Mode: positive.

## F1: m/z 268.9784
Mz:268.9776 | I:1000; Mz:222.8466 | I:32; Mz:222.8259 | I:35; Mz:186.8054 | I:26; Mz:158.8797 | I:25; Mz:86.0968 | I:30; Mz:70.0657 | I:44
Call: Likely inorganic or metal-containing ion. It comes off at 3.2 min.

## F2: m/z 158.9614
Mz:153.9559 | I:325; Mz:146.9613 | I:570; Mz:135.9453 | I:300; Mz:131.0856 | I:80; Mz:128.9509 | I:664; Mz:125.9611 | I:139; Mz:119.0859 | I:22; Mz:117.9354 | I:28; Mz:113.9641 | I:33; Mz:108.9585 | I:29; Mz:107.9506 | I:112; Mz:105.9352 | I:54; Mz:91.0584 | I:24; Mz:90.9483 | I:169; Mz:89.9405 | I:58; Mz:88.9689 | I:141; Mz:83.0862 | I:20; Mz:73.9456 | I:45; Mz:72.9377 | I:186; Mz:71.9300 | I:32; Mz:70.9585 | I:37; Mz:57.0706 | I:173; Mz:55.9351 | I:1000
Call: Likely inorganic or metal-containing ion. It comes off at 3.2 min.

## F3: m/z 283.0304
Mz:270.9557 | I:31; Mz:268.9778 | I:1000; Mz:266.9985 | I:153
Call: Likely inorganic or metal-containing ion. It comes off at 3.2 min.

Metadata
Species: Fischerella muscicola PCC 7414
Mass spectrometer: Q Exactive HF
Run details: material: culture supernatant; setting: shaking flask culture; extract: solid phase extraction
Dataset: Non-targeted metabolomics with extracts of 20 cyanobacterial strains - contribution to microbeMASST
Tags: Cyanobacteria, Non-targeted metabolomics
Repository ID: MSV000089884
